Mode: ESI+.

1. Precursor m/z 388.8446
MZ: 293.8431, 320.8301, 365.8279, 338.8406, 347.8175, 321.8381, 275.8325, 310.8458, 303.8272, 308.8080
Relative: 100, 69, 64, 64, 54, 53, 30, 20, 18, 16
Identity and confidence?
Reads as inorganic or metal-containing ion. (p = 0.80). CE 25.

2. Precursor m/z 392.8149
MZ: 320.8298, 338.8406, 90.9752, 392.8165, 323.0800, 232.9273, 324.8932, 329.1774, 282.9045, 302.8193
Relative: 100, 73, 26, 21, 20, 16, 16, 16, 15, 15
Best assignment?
Reads as inorganic or metal-containing ion. (p = 0.80). CE 20.

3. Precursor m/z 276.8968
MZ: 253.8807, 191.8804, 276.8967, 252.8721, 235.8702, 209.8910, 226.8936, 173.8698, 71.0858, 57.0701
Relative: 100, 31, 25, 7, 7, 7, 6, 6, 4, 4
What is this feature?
Reads as inorganic or metal-containing ion. (p = 0.80). CE 20.

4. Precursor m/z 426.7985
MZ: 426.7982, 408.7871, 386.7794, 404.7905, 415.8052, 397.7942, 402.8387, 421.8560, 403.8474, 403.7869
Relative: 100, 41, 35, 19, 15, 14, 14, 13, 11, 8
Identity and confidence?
Reads as inorganic or metal-containing ion. (p = 0.65). CE 10.

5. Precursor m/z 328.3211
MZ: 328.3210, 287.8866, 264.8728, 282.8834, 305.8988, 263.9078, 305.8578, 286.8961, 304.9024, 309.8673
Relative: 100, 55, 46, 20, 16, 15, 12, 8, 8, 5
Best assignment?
Best ion formula, uncertain: C20H42NO2+. This scan alone may not settle the call. Some main peaks are unassigned, so the spectrum may be mixed. CE 10.

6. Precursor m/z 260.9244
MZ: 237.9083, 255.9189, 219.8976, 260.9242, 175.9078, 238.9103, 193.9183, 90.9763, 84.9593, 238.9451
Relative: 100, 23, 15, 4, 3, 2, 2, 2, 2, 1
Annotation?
Reads as inorganic or metal-containing ion. (p = 0.80). CE 20.

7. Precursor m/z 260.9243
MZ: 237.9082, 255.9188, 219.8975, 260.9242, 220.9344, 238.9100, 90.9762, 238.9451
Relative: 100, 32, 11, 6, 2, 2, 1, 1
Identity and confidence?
Reads as inorganic or metal-containing ion. (p = 0.80). CE 10.

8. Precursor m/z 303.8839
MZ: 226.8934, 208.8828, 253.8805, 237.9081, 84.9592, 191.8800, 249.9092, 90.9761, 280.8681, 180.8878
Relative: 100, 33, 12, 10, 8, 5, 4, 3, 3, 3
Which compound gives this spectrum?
Reads as inorganic or metal-containing ion. This scan alone may not settle the call. (p = 0.78). CE 30.

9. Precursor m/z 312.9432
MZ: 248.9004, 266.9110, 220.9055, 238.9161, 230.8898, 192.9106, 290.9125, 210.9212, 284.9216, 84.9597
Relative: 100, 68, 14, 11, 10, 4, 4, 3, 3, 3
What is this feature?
Reads as inorganic or metal-containing ion. (p = 0.80). CE 25.

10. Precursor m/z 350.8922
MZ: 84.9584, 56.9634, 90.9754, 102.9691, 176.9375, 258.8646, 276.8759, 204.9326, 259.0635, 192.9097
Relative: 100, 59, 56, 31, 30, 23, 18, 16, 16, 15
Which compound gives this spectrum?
Reads as inorganic or metal-containing ion. (p = 0.65). CE 50.

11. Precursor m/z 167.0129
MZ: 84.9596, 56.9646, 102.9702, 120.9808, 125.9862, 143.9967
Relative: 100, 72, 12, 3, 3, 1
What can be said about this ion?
Reads as calcium adduct ion (CaC5H7N2O2+). (p = 0.75). CE 50.

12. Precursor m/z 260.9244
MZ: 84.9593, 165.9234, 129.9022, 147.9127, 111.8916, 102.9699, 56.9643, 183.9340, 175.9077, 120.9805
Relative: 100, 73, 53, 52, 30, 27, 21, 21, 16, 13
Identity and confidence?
Reads as inorganic or metal-containing ion. (p = 0.65). CE 50.

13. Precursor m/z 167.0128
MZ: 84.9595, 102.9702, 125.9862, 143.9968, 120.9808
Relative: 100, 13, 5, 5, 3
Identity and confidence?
Reads as inorganic or metal-containing ion. (p = 0.80). CE 20.

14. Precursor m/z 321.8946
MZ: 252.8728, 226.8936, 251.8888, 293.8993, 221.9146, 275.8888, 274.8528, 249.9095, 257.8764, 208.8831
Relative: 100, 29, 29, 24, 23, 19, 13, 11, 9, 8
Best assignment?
Reads as inorganic or metal-containing ion. (p = 0.80). CE 25.

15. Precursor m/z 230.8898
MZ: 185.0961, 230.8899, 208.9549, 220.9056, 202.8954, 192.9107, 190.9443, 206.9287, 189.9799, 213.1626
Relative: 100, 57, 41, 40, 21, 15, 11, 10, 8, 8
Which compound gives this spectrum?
Reads as inorganic or metal-containing ion. (p = 0.80). CE 10.

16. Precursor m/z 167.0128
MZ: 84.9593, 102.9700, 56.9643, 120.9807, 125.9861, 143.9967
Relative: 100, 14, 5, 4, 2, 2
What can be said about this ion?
Reads as inorganic or metal-containing ion. (p = 0.80). CE 30.

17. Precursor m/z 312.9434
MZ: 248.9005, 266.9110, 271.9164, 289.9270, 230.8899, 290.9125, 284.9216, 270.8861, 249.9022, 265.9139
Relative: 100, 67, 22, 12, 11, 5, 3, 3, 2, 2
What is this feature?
Reads as inorganic or metal-containing ion. (p = 0.80). CE 10.

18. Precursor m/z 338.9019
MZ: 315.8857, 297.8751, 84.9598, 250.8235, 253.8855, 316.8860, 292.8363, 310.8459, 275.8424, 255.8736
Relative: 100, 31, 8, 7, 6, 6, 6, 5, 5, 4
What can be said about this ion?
Reads as inorganic or metal-containing ion. (p = 0.80). CE 25.

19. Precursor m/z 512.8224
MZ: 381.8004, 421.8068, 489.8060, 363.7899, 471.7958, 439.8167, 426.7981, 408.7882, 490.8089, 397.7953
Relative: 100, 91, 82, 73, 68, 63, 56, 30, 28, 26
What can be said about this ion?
Reads as inorganic or metal-containing ion. (p = 0.80). CE 25.

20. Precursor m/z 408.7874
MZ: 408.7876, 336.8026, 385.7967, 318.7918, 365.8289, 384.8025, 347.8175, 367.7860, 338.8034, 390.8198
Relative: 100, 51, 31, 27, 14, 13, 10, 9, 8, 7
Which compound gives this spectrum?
Reads as inorganic or metal-containing ion. (p = 0.65). CE 10.

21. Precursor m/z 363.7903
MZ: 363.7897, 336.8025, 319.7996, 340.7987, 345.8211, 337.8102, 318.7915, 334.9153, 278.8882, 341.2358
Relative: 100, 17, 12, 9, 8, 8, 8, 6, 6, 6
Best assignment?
Reads as inorganic or metal-containing ion. (p = 0.65). CE 10.

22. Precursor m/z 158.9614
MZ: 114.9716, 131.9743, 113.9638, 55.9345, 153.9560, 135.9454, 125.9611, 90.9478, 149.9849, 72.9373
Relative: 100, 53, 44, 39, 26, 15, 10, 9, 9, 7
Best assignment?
Reads as inorganic or metal-containing ion. (p = 0.80). CE 20.

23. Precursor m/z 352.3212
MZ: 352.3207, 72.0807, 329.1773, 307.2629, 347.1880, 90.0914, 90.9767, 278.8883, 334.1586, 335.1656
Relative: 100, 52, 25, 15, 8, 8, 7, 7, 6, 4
ion: precursor, C4H10N+, -, C20H35O2+, -, C4H12NO+, -, -, -, -
Best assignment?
Best ion formula, uncertain: C22H42NO2+. (p = 0.88). CE 20.
Possible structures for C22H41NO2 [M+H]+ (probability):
- 2-(dimethylamino)ethyl (9Z,12Z)-octadeca-9,12-dienoate, CCCCCC=CCC=CCCCCCCCC(=O)OCCN(C)C, p=0.19
- something else, p=0.81

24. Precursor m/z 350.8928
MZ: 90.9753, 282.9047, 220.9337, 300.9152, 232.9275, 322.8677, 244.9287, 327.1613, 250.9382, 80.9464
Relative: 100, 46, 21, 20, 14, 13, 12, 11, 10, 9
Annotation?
Reads as inorganic or metal-containing ion. (p = 0.80). CE 20.

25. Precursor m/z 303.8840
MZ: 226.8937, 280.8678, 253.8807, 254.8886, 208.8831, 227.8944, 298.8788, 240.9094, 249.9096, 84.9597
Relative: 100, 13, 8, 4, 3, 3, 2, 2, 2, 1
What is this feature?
Reads as inorganic or metal-containing ion. (p = 0.80). CE 25.

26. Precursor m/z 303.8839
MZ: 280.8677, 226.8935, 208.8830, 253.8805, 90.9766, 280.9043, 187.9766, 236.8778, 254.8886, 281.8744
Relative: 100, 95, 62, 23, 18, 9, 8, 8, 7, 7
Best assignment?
Reads as inorganic or metal-containing ion. (p = 0.80). CE 20.

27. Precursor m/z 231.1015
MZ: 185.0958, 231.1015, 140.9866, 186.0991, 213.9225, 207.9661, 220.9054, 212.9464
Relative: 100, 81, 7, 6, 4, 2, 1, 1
ion: C13H13O+, precursor, -, -, -, -, -, -
What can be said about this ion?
Ion C14H15O3+, likely [M+H]+ of C14H14O3; structure open. (p = 0.70). CE 10.

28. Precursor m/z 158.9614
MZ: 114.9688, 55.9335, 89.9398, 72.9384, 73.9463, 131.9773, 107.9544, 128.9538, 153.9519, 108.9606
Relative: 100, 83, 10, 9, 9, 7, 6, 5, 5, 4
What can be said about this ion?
Reads as inorganic or metal-containing ion. (p = 0.80). CE 25.

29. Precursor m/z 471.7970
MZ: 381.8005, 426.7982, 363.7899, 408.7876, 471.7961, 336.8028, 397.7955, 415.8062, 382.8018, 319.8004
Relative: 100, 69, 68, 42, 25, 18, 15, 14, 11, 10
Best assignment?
Reads as inorganic or metal-containing ion. (p = 0.80). CE 25.

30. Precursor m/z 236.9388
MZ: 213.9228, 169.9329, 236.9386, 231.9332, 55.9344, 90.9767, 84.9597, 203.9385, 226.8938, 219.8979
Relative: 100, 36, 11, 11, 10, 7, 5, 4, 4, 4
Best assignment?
Reads as inorganic or metal-containing ion. (p = 0.80). CE 20.

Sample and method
Organism listed for the study: Homo sapiens
Dataset: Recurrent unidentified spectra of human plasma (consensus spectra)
